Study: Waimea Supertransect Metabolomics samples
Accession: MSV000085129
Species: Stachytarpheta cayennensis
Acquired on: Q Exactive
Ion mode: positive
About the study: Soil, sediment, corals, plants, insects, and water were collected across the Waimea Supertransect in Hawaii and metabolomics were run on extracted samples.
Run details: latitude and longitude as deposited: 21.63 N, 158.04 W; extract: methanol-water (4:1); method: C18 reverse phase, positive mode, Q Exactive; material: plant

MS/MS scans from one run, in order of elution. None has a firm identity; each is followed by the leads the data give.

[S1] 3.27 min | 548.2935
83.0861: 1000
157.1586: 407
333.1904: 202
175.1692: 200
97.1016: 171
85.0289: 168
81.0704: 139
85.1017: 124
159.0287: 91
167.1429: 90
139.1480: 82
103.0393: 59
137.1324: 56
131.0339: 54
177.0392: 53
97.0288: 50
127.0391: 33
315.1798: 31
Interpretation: Fragments with one fitting formula: 157.1586 C10H21O+, 139.1480 C10H19+, 137.1324 C10H17+, 103.0393 C4H7O3+, 97.1016 C7H13+, 85.1017 C6H13+, 85.0289 C4H5O2+, 83.0861 C6H11+, 81.0704 C6H9+.

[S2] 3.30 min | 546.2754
83.0860: 1000 "C6H11+"
97.0288: 606 "C5H5O2+"
157.1585: 358 "C10H21O+"
81.0704: 178 "C6H9+"
97.1015: 173 "C7H13+"
175.1691: 166 "C10H23O2+"
85.0289: 131 "C4H5O2+"
137.1324: 110 "C10H17+"
333.1902: 109 "C16H29O7+"
159.0286: 107 "C6H7O5+"
115.0391: 96 "C5H7O3+"
85.1016: 96 "C6H13+"
139.1480: 86 "C10H19+"
167.1429: 76 "C11H19O+"
161.0444: 69 "C6H9O5+"
103.0393: 55 "C4H7O3+"
131.0338: 53 "C5H7O4+"
177.0391: 52 "C6H9O6+"
Interpretation: Ion C22H44NO14+, likely [M+NH4]+ of C22H40O14; structure open. This scan alone may not settle the call. (p = 0.73)

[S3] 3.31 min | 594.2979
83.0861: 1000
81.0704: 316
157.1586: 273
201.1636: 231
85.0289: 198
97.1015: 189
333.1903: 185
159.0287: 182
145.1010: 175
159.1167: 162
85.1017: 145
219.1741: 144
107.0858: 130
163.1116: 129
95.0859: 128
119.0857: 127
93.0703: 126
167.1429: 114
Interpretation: Fragments with one fitting formula: 163.1116 C11H15O+, 159.1167 C12H15+, 157.1586 C10H21O+, 145.1010 C11H13+, 119.0857 C9H11+, 107.0858 C8H11+, 97.1015 C7H13+, 95.0859 C7H11+, 93.0703 C7H9+, 85.1017 C6H13+, 85.0289 C4H5O2+, 83.0861 C6H11+, 81.0704 C6H9+.
